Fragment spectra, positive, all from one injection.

{"spectrum": 1, "pepmass": 517.3155, "charge": "1+", "mz": [237.1124, 209.1174, 293.1745, 461.2541, 440.2432, 153.0548, 95.0855, 121.1013, 181.0500, 81.0701], "y": [100.0, 90.3, 15.6, 15.3, 12.5, 8.9, 8.2, 7.8, 7.3, 7.1], "assignment": ["C13H17O4+", "C12H17O3+", "C17H25O4+", "C26H37O7+ (C4H8 lost)", "", "C8H9O3+", "C7H11+", "C9H13+", "C9H9O4+", "C6H9+"]}
Assignment: Likely formula C30H44O7 ([M+H]+, ion C30H45O7+). tR 665 s.

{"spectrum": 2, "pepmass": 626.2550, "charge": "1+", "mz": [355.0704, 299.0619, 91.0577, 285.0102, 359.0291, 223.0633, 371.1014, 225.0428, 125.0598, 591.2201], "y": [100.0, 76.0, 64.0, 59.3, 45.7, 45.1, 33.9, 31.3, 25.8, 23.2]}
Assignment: Likely siloxane background ion. tR 665 s.

{"spectrum": 3, "pepmass": 523.3267, "charge": "1+", "mz": [455.2795, 437.2689, 473.2899, 427.2844, 109.1012, 299.2008, 83.0493, 127.0754, 383.2221, 155.0704], "y": [100.0, 44.9, 27.1, 16.5, 16.1, 14.7, 14.2, 13.3, 13.2, 11.3], "assignment": ["C28H39O5+ (CH8O3 lost)", "C28H37O4+ (CH10O4 lost)", "C28H41O6+ (CH6O2 lost)", "C27H39O4+ (C2H8O4 lost)", "C8H13+", "C20H27O2+", "C5H7O+", "C7H11O2+", "", "C8H11O3+"]}
Assignment: Likely formula C29H46O8 ([M+H]+, ion C29H47O8+). tR 666 s.

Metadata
Source given for the study: environmental samples
Instrument: Q Exactive
Preparation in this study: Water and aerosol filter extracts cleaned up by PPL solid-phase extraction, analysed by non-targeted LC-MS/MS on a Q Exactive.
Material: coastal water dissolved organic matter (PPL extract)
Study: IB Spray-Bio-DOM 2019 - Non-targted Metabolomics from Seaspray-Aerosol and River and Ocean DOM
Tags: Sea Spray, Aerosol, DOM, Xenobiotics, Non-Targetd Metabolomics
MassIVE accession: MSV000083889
